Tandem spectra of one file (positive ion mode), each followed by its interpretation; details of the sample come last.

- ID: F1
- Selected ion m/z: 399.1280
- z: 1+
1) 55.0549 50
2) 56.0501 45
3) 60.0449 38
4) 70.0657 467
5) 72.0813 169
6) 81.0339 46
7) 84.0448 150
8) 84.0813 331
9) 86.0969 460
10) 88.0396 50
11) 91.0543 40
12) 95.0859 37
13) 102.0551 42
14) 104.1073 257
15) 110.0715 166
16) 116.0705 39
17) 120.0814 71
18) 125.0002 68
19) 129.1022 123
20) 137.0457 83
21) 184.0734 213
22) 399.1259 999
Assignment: Tentative formulas, best first: C12H24N4O9P+ 0.12. By mass alone: 120.0814 C8H10N+, 116.0705 C5H10NO2+, 110.0715 C5H8N3+, 104.1073 C5H14NO+, 102.0551 C4H8NO2+, 95.0859 C7H11+, 91.0543 C7H7+, 88.0396 C3H6NO2+, 86.0969 C5H12N+, 84.0813 C5H10N+, 84.0448 C4H6NO+, 81.0339 C5H5O+, 72.0813 C4H10N+, 70.0657 C4H8N+, 60.0449 C2H6NO+, 56.0501 C3H6N+, 55.0549 C4H7+. Eluted at 2.2 min.

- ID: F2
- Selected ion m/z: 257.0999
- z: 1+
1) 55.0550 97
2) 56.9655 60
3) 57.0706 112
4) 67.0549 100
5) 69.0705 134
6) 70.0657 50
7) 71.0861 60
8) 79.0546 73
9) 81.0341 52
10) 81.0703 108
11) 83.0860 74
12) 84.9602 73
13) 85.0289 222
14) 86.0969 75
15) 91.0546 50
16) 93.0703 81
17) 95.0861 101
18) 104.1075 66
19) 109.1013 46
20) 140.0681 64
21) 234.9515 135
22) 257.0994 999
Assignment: By mass alone: 104.1075 C5H14NO+, 95.0861 C7H11+, 93.0703 C7H9+, 91.0546 C7H7+, 86.0969 C5H12N+, 85.0289 C4H5O2+, 83.0860 C6H11+, 81.0703 C6H9+, 81.0341 C5H5O+, 79.0546 C6H7+, 71.0861 C5H11+, 70.0657 C4H8N+, 69.0705 C5H9+, 67.0549 C5H7+, 57.0706 C4H9+, 55.0550 C4H7+. Eluted at 2.2 min.

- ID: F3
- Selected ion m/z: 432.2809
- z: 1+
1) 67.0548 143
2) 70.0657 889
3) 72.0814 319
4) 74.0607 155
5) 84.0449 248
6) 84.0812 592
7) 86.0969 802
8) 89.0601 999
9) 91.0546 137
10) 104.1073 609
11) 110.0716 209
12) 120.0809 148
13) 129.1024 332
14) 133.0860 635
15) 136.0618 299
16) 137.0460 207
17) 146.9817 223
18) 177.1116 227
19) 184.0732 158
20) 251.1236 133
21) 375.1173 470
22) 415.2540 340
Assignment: Tentative composition C18H42NO10+. Likely class: Organooxygen compounds. A better scan would help confirm this. Eluted at 2.2 min.
Annotated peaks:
m/z 67.0548 C5H7+
m/z 89.0601 C4H9O2+
m/z 91.0546 C7H7+
m/z 133.0860 C6H13O3+
m/z 184.0732 C9H12O4+•
m/z 415.2540 C18H39O10+ loss of NH3

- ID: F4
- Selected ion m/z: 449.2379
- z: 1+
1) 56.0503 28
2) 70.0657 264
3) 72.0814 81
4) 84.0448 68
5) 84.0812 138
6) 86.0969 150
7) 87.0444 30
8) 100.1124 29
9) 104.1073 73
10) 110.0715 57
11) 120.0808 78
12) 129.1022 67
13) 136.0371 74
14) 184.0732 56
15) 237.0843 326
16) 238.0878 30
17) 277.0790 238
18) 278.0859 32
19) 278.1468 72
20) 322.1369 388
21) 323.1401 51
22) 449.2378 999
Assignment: By mass alone: 120.0808 C8H10N+, 110.0715 C5H8N3+, 104.1073 C5H14NO+, 100.1124 C6H14N+, 87.0444 C4H7O2+, 86.0969 C5H12N+, 84.0812 C5H10N+, 84.0448 C4H6NO+, 72.0814 C4H10N+, 70.0657 C4H8N+, 56.0503 C3H6N+. Eluted at 2.2 min.

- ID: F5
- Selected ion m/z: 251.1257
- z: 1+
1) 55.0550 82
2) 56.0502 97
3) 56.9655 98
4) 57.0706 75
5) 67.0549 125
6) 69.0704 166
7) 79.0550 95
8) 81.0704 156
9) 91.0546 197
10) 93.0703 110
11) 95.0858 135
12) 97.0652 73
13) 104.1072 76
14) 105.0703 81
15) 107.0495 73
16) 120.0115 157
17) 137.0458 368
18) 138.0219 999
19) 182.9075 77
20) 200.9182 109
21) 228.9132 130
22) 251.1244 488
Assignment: Likely formula C12H20O4 ([M+Na]+, ion C12H20NaO4+). Much of the strong signal is not assigned to this ion. Eluted at 2.2 min.

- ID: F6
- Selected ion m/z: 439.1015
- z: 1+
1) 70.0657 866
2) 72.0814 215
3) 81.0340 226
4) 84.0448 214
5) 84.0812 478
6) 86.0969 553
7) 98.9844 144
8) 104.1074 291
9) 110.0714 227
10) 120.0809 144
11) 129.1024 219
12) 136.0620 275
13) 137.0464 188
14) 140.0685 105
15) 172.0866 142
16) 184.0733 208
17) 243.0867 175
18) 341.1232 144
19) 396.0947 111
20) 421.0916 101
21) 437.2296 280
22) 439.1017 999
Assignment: Tentative composition C17H20N4O8P+. Eluted at 2.1 min.
Candidates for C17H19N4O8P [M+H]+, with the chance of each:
Cc1cc2nc3c(O)nc(=O)nc-3n(CC(O)C(O)C3COP(=O)(O)O3)c2cc1C 0.48
something else 0.52
Annotated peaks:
m/z 70.0657 C4H8N+
m/z 72.0814 C4H10N+
m/z 81.0340 C5H5O+
m/z 84.0448 C4H6NO+
m/z 84.0812 C5H10N+
m/z 86.0969 C5H12N+
m/z 98.9844 H4O4P+
m/z 104.1074 C5H14NO+
m/z 110.0714 C5H8N3+
m/z 120.0809 C8H10N+
m/z 129.1024 C6H13N2O+
m/z 137.0464 C5H5N4O+
m/z 172.0866 C10H10N3+
m/z 396.0947 C16H19N3O7P+ loss of HNCO
m/z 421.0916 C17H18N4O7P+ loss of H2O
m/z 439.1017 C17H20N4O8P+ (precursor)

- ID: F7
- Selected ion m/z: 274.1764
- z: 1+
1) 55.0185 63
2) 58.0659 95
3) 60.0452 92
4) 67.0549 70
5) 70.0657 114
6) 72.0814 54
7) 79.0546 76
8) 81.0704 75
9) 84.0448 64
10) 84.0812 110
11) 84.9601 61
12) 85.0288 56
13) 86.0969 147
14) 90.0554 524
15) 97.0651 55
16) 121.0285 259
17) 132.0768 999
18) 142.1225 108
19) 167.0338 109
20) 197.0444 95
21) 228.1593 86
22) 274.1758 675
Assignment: Tentative formulas, best first: C12H24N3O4+ 0.76. Top candidate: [M+H]+ of C12H23N3O4. Assuming C12H24N3O4+: main product ions: 142.1225 C8H16NO+, 132.0768 C4H10N3O2+, 121.0285 C7H5O2+, 97.0651 C6H9O+, 90.0554 C3H8NO2+, 86.0969 C5H12N+, 85.0288 C4H5O2+, 84.0812 C5H10N+, 84.0448 C4H6NO+, 81.0704 C6H9+, 79.0546 C6H7+, 72.0814 C4H10N+, 70.0657 C4H8N+, 67.0549 C5H7+, 60.0452 C2H6NO+, 58.0659 C3H8N+, 55.0185 C3H3O+. Eluted at 2.1 min.

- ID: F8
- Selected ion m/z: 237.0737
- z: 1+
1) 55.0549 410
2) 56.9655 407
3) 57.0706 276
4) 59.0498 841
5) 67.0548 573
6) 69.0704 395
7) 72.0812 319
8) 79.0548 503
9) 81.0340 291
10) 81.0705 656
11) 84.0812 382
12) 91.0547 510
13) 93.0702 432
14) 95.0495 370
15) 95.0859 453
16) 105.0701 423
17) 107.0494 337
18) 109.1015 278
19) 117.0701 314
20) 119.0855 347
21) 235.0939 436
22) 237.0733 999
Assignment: By mass alone: 109.1015 C8H13+, 107.0494 C7H7O+, 105.0701 C8H9+, 95.0859 C7H11+, 95.0495 C6H7O+, 93.0702 C7H9+, 91.0547 C7H7+, 84.0812 C5H10N+, 81.0705 C6H9+, 81.0340 C5H5O+, 79.0548 C6H7+, 72.0812 C4H10N+, 69.0704 C5H9+, 67.0548 C5H7+, 59.0498 C3H7O+, 57.0706 C4H9+, 55.0549 C4H7+. Eluted at 2.2 min.

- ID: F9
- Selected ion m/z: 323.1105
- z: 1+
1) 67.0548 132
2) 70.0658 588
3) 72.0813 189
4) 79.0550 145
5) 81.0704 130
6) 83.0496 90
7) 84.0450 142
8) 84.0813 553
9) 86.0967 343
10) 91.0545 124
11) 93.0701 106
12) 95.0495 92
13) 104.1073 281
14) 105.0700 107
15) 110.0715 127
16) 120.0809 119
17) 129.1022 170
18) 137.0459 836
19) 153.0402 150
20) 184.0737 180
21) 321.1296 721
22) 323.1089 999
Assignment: By mass alone: 120.0809 C8H10N+, 110.0715 C5H8N3+, 105.0700 C8H9+, 104.1073 C5H14NO+, 95.0495 C6H7O+, 93.0701 C7H9+, 91.0545 C7H7+, 86.0967 C5H12N+, 84.0813 C5H10N+, 84.0450 C4H6NO+, 83.0496 C5H7O+, 81.0704 C6H9+, 79.0550 C6H7+, 72.0813 C4H10N+, 70.0658 C4H8N+, 67.0548 C5H7+. Eluted at 2.2 min.

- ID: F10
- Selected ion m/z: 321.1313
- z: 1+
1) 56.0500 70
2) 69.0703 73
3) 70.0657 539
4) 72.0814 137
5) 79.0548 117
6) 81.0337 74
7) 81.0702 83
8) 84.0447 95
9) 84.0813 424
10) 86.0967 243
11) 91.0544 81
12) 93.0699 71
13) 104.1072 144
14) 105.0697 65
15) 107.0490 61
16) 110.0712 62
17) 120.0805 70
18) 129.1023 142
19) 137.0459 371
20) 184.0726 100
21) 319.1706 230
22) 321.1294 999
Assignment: By mass alone: 120.0805 C8H10N+, 110.0712 C5H8N3+, 105.0697 C8H9+, 104.1072 C5H14NO+, 93.0699 C7H9+, 91.0544 C7H7+, 86.0967 C5H12N+, 84.0813 C5H10N+, 84.0447 C4H6NO+, 81.0702 C6H9+, 81.0337 C5H5O+, 79.0548 C6H7+, 72.0814 C4H10N+, 70.0657 C4H8N+, 69.0703 C5H9+, 56.0500 C3H6N+. Eluted at 2.2 min.

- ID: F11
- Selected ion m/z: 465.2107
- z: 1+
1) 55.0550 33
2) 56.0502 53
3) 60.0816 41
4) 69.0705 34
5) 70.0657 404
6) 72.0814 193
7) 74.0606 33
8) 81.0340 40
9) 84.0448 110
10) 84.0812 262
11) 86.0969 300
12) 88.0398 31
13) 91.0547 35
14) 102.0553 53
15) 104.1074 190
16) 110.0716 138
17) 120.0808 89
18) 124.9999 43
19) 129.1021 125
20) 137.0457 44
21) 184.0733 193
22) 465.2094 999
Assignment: By mass alone: 120.0808 C8H10N+, 110.0716 C5H8N3+, 104.1074 C5H14NO+, 102.0553 C4H8NO2+, 91.0547 C7H7+, 88.0398 C3H6NO2+, 86.0969 C5H12N+, 84.0812 C5H10N+, 84.0448 C4H6NO+, 81.0340 C5H5O+, 74.0606 C3H8NO+, 72.0814 C4H10N+, 70.0657 C4H8N+, 69.0705 C5H9+, 60.0816 C3H10N+, 56.0502 C3H6N+, 55.0550 C4H7+. Eluted at 2.2 min.

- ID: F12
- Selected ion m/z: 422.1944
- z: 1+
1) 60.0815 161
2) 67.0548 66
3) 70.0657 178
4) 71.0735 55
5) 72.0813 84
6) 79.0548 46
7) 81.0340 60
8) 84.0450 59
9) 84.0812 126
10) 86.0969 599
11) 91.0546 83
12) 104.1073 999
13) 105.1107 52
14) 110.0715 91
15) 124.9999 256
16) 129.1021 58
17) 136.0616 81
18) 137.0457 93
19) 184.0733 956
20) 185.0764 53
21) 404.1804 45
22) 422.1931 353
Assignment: By mass alone: 110.0715 C5H8N3+, 104.1073 C5H14NO+, 91.0546 C7H7+, 86.0969 C5H12N+, 84.0812 C5H10N+, 84.0450 C4H6NO+, 81.0340 C5H5O+, 72.0813 C4H10N+, 70.0657 C4H8N+, 67.0548 C5H7+, 60.0815 C3H10N+. Eluted at 2.2 min.

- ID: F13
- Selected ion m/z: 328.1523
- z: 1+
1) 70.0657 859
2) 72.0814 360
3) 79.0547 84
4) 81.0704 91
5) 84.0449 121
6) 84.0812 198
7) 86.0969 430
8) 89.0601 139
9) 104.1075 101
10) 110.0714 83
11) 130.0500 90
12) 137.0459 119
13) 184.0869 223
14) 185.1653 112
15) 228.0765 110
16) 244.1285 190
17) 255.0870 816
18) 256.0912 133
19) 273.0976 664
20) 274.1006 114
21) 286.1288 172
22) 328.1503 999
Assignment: By mass alone: 130.0500 C5H8NO3+, 110.0714 C5H8N3+, 104.1075 C5H14NO+, 89.0601 C4H9O2+, 86.0969 C5H12N+, 84.0812 C5H10N+, 84.0449 C4H6NO+, 81.0704 C6H9+, 79.0547 C6H7+, 72.0814 C4H10N+, 70.0657 C4H8N+. Eluted at 2.2 min.

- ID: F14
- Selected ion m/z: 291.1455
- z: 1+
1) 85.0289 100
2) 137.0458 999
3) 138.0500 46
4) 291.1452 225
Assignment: Tentative composition C14H19N4O3+. This spectrum alone may not be enough to confirm it. Eluted at 2.2 min.
Annotated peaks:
m/z 85.0289 C4H5O2+
m/z 137.0458 C5H5N4O+
m/z 291.1452 C14H19N4O3+ (precursor)

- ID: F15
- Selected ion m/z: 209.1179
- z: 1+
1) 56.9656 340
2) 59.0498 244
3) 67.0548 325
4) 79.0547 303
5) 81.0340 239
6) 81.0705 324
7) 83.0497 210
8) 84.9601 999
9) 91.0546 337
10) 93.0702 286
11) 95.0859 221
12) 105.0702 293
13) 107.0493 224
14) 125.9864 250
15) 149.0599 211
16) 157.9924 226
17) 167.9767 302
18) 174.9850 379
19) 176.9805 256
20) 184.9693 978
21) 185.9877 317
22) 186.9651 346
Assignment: Tentative composition C12H17O3+. A better scan would help confirm this. Eluted at 2.2 min.
Annotated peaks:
m/z 59.0498 C3H7O+
m/z 67.0548 C5H7+
m/z 79.0547 C6H7+
m/z 81.0340 C5H5O+
m/z 81.0705 C6H9+
m/z 83.0497 C5H7O+
m/z 91.0546 C7H7+
m/z 93.0702 C7H9+
m/z 95.0859 C7H11+
m/z 105.0702 C8H9+
m/z 107.0493 C7H7O+
m/z 149.0599 C9H9O2+ loss of C3H8O

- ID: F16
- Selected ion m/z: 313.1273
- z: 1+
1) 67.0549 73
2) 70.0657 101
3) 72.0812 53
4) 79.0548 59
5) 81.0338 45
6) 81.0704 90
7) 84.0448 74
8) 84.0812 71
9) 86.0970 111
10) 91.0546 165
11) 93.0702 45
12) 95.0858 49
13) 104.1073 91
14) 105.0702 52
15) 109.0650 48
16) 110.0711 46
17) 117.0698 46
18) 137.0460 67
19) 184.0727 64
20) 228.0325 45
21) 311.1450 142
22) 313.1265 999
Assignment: By mass alone: 117.0698 C9H9+, 110.0711 C5H8N3+, 109.0650 C7H9O+, 105.0702 C8H9+, 104.1073 C5H14NO+, 95.0858 C7H11+, 93.0702 C7H9+, 91.0546 C7H7+, 86.0970 C5H12N+, 84.0812 C5H10N+, 84.0448 C4H6NO+, 81.0704 C6H9+, 81.0338 C5H5O+, 79.0548 C6H7+, 72.0812 C4H10N+, 70.0657 C4H8N+, 67.0549 C5H7+. Eluted at 2.2 min.

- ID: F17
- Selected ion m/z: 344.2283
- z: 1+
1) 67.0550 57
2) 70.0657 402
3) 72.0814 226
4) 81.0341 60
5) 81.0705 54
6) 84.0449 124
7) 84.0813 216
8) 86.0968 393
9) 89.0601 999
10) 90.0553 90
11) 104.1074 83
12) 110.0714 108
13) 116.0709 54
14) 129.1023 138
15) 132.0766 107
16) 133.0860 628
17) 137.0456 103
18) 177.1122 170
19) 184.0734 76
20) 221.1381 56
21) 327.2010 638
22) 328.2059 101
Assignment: Tentative composition C14H34NO8+. Likely class: Organooxygen compounds. A better scan would help confirm this. Eluted at 2.1 min.
Annotated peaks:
m/z 67.0550 C5H7+
m/z 81.0341 C5H5O+
m/z 81.0705 C6H9+
m/z 89.0601 C4H9O2+
m/z 133.0860 C6H13O3+
m/z 137.0456 C4H9O5+
m/z 177.1122 C8H17O4+
m/z 327.2010 C14H31O8+ loss of NH3

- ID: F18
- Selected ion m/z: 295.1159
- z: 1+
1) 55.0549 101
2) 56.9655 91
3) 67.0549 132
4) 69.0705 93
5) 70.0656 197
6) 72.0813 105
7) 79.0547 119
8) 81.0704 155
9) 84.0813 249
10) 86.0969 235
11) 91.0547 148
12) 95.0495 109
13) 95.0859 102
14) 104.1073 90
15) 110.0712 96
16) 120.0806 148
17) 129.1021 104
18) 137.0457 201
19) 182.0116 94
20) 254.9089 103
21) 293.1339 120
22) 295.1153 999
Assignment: By mass alone: 120.0806 C8H10N+, 110.0712 C5H8N3+, 104.1073 C5H14NO+, 95.0859 C7H11+, 95.0495 C6H7O+, 91.0547 C7H7+, 86.0969 C5H12N+, 84.0813 C5H10N+, 81.0704 C6H9+, 79.0547 C6H7+, 72.0813 C4H10N+, 70.0656 C4H8N+, 69.0705 C5H9+, 67.0549 C5H7+, 55.0549 C4H7+. Eluted at 2.2 min.

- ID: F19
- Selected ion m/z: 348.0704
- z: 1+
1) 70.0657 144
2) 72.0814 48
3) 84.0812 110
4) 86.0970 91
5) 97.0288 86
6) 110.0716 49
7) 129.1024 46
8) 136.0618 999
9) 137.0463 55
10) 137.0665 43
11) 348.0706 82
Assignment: [M+H]+ of C10H14N5O7P, probably adenosine 5'-monophosphate, Nc1ncnc2c1ncn2C1OC(COP(=O)(O)O)C(O)C1O. Likely class: Purine nucleotides. Eluted at 2.1 min.
Candidates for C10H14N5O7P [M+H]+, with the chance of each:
adenosine 5'-monophosphate, Nc1ncnc2c1ncn2C1OC(COP(=O)(O)O)C(O)C1O 0.78
2'-Adenylic acid, Nc1ncnc2c1ncn2C1OC(CO)C(O)C1OP(=O)(O)O 0.03
something else 0.19
Annotated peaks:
m/z 70.0657 C4H8N+
m/z 72.0814 C4H10N+
m/z 84.0812 C5H10N+
m/z 86.0970 C5H12N+
m/z 97.0288 C5H5O2+
m/z 110.0716 C5H8N3+
m/z 129.1024 C6H13N2O+
m/z 137.0463 C5H5N4O+
m/z 348.0706 C10H15N5O7P+ (precursor)

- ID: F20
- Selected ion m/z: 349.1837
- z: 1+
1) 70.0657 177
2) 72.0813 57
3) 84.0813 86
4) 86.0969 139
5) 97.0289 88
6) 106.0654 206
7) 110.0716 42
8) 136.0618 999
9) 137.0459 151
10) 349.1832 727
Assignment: By mass alone: 106.0654 C7H8N+, 97.0289 C5H5O2+, 86.0969 C5H12N+, 84.0813 C5H10N+, 72.0813 C4H10N+, 70.0657 C4H8N+. Eluted at 2.1 min.

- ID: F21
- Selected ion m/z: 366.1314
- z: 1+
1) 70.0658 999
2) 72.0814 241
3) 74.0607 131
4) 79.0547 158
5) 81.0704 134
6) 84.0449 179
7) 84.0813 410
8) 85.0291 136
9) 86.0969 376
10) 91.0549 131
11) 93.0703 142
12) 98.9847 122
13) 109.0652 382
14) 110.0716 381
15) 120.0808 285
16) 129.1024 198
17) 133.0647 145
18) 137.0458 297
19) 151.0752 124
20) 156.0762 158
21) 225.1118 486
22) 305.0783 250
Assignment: By mass alone: 120.0808 C8H10N+, 110.0716 C5H8N3+, 109.0652 C7H9O+, 93.0703 C7H9+, 91.0549 C7H7+, 86.0969 C5H12N+, 85.0291 C4H5O2+, 84.0813 C5H10N+, 84.0449 C4H6NO+, 81.0704 C6H9+, 79.0547 C6H7+, 74.0607 C3H8NO+, 72.0814 C4H10N+, 70.0658 C4H8N+. Eluted at 2.1 min.

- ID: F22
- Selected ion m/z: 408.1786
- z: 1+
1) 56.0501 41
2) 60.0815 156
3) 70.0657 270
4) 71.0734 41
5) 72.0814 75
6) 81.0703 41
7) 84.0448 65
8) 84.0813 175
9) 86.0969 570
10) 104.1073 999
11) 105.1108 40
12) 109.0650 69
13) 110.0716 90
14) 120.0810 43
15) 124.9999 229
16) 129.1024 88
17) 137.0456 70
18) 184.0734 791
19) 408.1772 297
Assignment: Tentative formulas, best first: C17H23FN7O4+ 0.89. Top candidate: [M+H]+ of C17H22FN7O4. Assuming C17H23FN7O4+: assigned ions: 184.0734 C4H11FN3O4+, 137.0456 C5H5N4O+, 129.1024 C6H13N2O+, 120.0810 C8H10N+, 110.0716 C5H8N3+, 109.0650 C7H9O+, 104.1073 C5H14NO+, 86.0969 C5H12N+, 84.0813 C5H10N+, 84.0448 C4H6NO+, 81.0703 C6H9+, 72.0814 C4H10N+, 70.0657 C4H8N+, 60.0815 C3H10N+, 56.0501 C3H6N+. Eluted at 2.1 min.

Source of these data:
Mass spectrometer: Q Exactive
Sample: method: C8 column, positive mode, Q Exactive; run type: pooled QC
Project: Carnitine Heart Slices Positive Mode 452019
